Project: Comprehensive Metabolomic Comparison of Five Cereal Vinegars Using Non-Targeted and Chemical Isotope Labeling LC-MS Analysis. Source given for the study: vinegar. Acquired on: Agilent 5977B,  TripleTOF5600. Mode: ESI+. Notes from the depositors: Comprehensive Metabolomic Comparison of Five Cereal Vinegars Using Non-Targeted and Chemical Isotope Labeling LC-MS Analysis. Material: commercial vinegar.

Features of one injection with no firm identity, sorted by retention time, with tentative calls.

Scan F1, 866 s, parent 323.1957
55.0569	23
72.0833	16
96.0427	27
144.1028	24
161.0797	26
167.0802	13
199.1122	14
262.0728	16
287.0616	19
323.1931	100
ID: By mass alone: 144.1028 C7H14NO2+.

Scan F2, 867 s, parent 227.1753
69.0696	22	C5H9+
86.0959	100	C5H12N+
113.0317	7
114.0870	11
126.0882	7
154.0605	8
154.1575	72
182.1535	19	C11H20NO+ loss of CH3NO
199.1796	27	C11H23N2O+ loss of CO
227.1739	28	precursor
ID: Ion formula C12H23N2O2+; adduct and structure open. A better scan would help confirm this. (p = 0.91).
Possible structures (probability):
- Cyclo-(Leu-Ile), CCC(C)C1N=C(O)C(CC(C)C)N=C1O as [M+H]+: 9%
- Leucylleucine, CC(C)CC(N)C(=O)NC(CC(C)C)C(=O)O as [M+H-H2O]+: 5%
- Cyclo(L-leucyl-leucyl), CC(C)CC1NC(=O)C(CC(C)C)NC1=O as [M+H]+: 4%
- other: 82%

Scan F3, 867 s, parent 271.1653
56.0510	7
69.0725	16
84.0455	96	C4H6NO+
86.0977	100	C5H12N+
129.0665	34	C5H9N2O2+
153.0643	5
160.1308	12
169.1354	14
197.1259	99
213.0117	6
ID: C13H23N2O4+; most likely C13H22N2O4 as [M+H]+. No structure assigned. Class: Carboxylic acids and derivatives. A better scan would help confirm this. (p = 0.90)

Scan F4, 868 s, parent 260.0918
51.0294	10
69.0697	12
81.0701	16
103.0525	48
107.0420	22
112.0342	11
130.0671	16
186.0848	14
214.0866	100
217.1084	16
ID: Tentative composition C14H14NO4+. Some main peaks are unassigned, so the spectrum may be mixed.

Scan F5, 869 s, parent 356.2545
70.0659	41	C4H8N+
86.0958	9	C5H12N+
134.0553	9	C3H8N3O3+
160.1313	19
197.1269	26
208.0705	8
211.0820	10
243.1715	38	C12H23N2O3+
257.1853	100	C13H25N2O3+ loss of C5H9NO
338.1518	10
ID: C18H34N3O4+; most likely C18H33N3O4 as [M+H]+. No structure assigned. A better scan would help confirm this. (p = 0.90)

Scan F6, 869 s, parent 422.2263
178.0468	16
178.0566	11
263.1272	22
263.1806	16
291.1312	64	C13H20N2NaO4+
309.1266	11
309.1487	51
404.1968	32
404.2171	65	C19H31N3NaO5+ loss of H2O
422.2261	100	precursor
ID: Tentative composition C19H33N3NaO6+. (p = 0.56)

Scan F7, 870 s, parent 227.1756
69.0707	24	C5H9+
84.0803	8	C5H10N+
85.0403	11	C3H5N2O+
86.0957	92	C5H12N+
98.0961	8	C6H12N+
113.0315	9
114.0876	9
154.1560	100
199.1779	18
227.1741	23	precursor
ID: C12H23N2O2+; most likely C12H22N2O2 as [M+H]+. No structure assigned. Class: Carboxylic acids and derivatives. A better scan would help confirm this. (p = 0.92).
Possible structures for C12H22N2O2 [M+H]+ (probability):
- Cyclo(L-leucyl-leucyl), CC(C)CC1NC(=O)C(CC(C)C)NC1=O: 35%
- Cyclo-(Leu-Ile), CCC(C)C1N=C(O)C(CC(C)C)N=C1O: 5%
- other: 60%

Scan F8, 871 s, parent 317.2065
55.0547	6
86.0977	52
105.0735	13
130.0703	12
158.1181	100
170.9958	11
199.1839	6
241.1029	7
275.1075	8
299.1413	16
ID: By mass alone: 86.0977 C5H12N+, 55.0547 C4H7+. Commonly read as 86.0977 (leucine or isoleucine immonium), though other structures fit.

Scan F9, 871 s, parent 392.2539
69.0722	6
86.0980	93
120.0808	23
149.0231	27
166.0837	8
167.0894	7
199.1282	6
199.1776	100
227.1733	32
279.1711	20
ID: Ion formula C21H34N3O4+; adduct and structure open. A better scan would help confirm this. Some main peaks are unassigned, so the spectrum may be mixed.

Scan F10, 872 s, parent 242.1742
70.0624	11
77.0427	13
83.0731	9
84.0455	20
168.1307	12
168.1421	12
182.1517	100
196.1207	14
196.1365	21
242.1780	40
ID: Tentative composition C13H24NO3+. A better scan would help confirm this. Some main peaks are unassigned, so the spectrum may be mixed.

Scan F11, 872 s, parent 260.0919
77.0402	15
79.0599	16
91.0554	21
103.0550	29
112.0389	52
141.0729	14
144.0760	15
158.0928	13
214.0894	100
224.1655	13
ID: Ion formula C14H14NO4+; adduct and structure open. A better scan would help confirm this.

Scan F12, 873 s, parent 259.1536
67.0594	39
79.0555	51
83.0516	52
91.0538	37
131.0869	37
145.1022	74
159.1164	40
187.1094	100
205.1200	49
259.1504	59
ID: By mass alone: 145.1022 C11H13+, 131.0869 C10H11+, 79.0555 C6H7+.

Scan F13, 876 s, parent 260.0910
77.0399	26	C6H5+
79.0542	19	C6H7+
91.0566	16
103.0544	55	C8H7+
112.0381	16
114.0955	5
161.0780	9
201.0637	5
214.0861	100	C13H12NO2+ loss of CH2O2
242.0813	14	C14H12NO3+ loss of H2O
ID: C14H14NO4+; most likely C14H13NO4 as [M+H]+. No structure assigned. (p = 0.89)

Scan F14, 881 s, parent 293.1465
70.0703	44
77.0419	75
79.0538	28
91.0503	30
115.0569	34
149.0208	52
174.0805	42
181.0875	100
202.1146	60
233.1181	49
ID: Ion formula C13H22N2NaO4+; adduct and structure open. This ion alone may not settle the call.

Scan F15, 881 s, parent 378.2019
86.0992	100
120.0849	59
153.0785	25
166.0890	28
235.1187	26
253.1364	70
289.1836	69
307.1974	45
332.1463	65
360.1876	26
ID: Tentative composition C19H28N3O5+.

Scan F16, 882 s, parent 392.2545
86.0980	42
120.0808	96	C8H10N+
138.0505	12
149.0215	91
150.0269	66
233.1658	100	C14H21N2O+
249.1590	17	C14H21N2O2+
295.1542	13	C14H21N3O4+•
295.1697	16	C20H23O2+ loss of CH11N3O2
315.0834	15
ID: C21H34N3O4+; most likely C21H33N3O4 as [M+H]+. No structure assigned. (p = 0.94).
Possible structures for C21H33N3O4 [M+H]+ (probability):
- Phe-Leu-Ile, CCC(C)C(NC(=O)C(CC(C)C)NC(=O)C(N)Cc1ccccc1)C(=O)O: 4%
- Phe-Ile-Leu, CCC(C)C(NC(=O)C(N)Cc1ccccc1)C(=O)NC(CC(C)C)C(=O)O: 4%
- Ile-Phe-Ile, CCC(C)C(N)C(=O)NC(Cc1ccccc1)C(=O)NC(C(=O)O)C(C)CC: 4%
- Leu-Phe-Leu, CC(C)CC(N)C(=O)NC(Cc1ccccc1)C(=O)NC(CC(C)C)C(=O)O: 4%
- other: 84%

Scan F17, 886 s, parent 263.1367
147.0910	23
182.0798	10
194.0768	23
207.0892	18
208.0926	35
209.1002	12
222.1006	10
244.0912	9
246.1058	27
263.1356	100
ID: Unknown.

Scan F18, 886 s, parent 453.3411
70.0663	3
86.0988	12
114.0897	4
116.0701	3
154.1600	6	C10H20N+
182.1509	9
199.1754	8
227.1750	100	C12H23N2O2+
229.1526	10
435.1323	4
ID: Tentative composition C24H45N4O4+. This ion alone may not settle the call. (p = 0.59)

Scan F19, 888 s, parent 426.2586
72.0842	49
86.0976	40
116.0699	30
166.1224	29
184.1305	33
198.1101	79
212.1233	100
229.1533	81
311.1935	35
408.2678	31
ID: By mass alone: 116.0699 C5H10NO2+, 86.0976 C5H12N+. Commonly read as 86.0976 (leucine or isoleucine immonium), though other structures fit.

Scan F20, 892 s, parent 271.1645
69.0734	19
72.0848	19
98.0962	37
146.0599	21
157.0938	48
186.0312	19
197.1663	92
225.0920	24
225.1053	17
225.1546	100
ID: C13H23N2O4+; most likely C13H22N2O4 as [M+H]+. No structure assigned. Some main peaks are unassigned, so the spectrum may be mixed.

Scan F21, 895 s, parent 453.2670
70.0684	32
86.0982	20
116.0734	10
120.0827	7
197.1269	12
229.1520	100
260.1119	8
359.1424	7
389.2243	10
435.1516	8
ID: Tentative composition C22H37N4O6+. A better scan would help confirm this. Some main peaks are unassigned, so the spectrum may be mixed.

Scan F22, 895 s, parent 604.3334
217.1339	29	C13H17N2O+
245.1239	31	C9H17N4O4+
330.1676	6	C14H24N3O6+
344.1920	21	C14H26N5O5+
360.2170	12	C21H30NO4+
473.2305	6	C25H33N2O7+
487.2808	8
562.1085	8
586.2337	22
604.3398	100	precursor
ID: C30H46N5O8+; most likely C30H45N5O8 as [M+H]+. No structure assigned. Class: Polypeptides. (p = 0.77).
Possible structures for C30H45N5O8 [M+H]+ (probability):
- CC(C)CC(NC(=O)C(Cc1ccccc1)NC(=O)C1CCCN1C(=O)C(N)C(C)C)C(=O)NC(CCC(=O)O)C(=O)O: 15%
- CC(C)CC(NC(=O)C(NC(=O)C1CCCN1C(=O)C(N)Cc1ccccc1)C(C)C)C(=O)NC(CCC(=O)O)C(=O)O (in silico): 9%
- CC(C)CC(N)C(=O)N1CCCC1C(=O)NC(CC(=O)O)C(=O)NC(CC(C)C)C(=O)NC(Cc1ccccc1)C(=O)O: 7%
- CC(C)CC(NC(=O)C1CCCN1C(=O)C(Cc1ccccc1)NC(=O)C(N)CCC(=O)O)C(=O)NC(C(=O)O)C(C)C: 4%
- other: 65%

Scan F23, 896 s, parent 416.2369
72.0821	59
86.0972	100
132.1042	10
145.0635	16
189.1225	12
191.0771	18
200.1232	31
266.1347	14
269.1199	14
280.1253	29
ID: By mass alone: 86.0972 C5H12N+, 72.0821 C4H10N+. Commonly read as 86.0972 (leucine or isoleucine immonium), though other structures fit.

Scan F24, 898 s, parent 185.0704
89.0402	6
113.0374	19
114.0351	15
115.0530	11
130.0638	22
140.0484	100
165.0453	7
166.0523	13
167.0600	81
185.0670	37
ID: Losses from the precursor: H2O to 167.0600, CH3NO to 140.0484.

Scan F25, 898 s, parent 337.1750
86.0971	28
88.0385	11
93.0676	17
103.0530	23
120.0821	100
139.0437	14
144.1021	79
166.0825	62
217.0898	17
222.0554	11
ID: By mass alone: 120.0821 C8H10N+, 88.0385 C3H6NO2+, 86.0971 C5H12N+. Commonly read as 120.0821 (phenylalanine immonium), 86.0971 (leucine or isoleucine immonium), though other structures fit.

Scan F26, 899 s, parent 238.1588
166.0661	3
167.0739	6
192.0805	4
193.0892	12
194.0957	14	C14H12N+ loss of C3H8
195.1042	7
206.0977	16
222.1281	100	C16H16N+ loss of CH4
223.1358	17	C16H17N+•
238.1590	58	precursor
ID: C17H20N+; most likely C17H19N as [M+H]+. No structure assigned. (p = 0.89)

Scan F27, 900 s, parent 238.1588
166.0670	2
167.0727	6
192.0808	3
193.0877	8
194.0971	12	C14H12N+ loss of C3H8
195.1065	9
206.0978	17
222.1282	100	C16H16N+ loss of CH4
223.1351	18	C16H17N+•
238.1592	67	precursor
ID: C17H20N+; most likely C17H19N as [M+H]+. No structure assigned. (p = 0.89)

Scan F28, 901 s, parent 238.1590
167.0725	5
192.0818	3
193.0876	13
194.0950	13
195.1039	6
206.0946	16
207.1013	3
222.1277	100	C16H16N+ loss of CH4
223.1348	19	C16H17N+•
238.1593	75	precursor
ID: C17H20N+; most likely C17H19N as [M+H]+. No structure assigned. (p = 0.89)

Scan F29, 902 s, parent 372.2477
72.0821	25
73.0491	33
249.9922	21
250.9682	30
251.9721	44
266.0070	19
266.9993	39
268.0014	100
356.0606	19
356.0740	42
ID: Ion formula C18H34N3O5+; adduct and structure open. A better scan would help confirm this. Some main peaks are unassigned, so the spectrum may be mixed.

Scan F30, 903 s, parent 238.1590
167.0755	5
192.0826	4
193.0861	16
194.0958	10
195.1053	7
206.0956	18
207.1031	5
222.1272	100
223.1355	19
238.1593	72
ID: Ranked ion formulas (unconfirmed): C17H20N+ (score 0.94, explains 50%). The first would be C17H19N as [M+H]+. Assuming C17H20N+: peaks explained: 222.1272 C16H16N+, 194.0958 C14H12N+.

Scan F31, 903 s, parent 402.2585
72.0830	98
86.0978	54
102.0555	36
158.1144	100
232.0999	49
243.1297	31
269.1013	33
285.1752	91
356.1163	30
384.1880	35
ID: Tentative composition C19H36N3O6+. A better scan would help confirm this.

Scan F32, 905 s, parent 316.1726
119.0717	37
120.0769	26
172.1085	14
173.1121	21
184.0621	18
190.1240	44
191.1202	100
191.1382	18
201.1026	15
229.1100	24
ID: Tentative composition C18H23N2O3+. What was isolated is the M+1 isotope of that ion.

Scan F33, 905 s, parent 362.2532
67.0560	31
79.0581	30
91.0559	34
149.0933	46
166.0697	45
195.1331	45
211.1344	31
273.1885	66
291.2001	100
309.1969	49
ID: Tentative composition C18H36NO6+. A better scan would help confirm this. Some main peaks are unassigned, so the spectrum may be mixed.

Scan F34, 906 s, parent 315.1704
119.0724	19	C8H9N+•
120.0830	7
131.0506	6	C9H7O+
153.0689	5
153.1038	9	C8H13N2O+
172.1109	18
190.1231	100	C12H16NO+
200.1030	5
287.1769	7	C17H23N2O2+ loss of CO
315.1704	34	precursor
ID: C18H23N2O3+; most likely C18H22N2O3 as [M+H]+. No structure assigned. (p = 0.79)
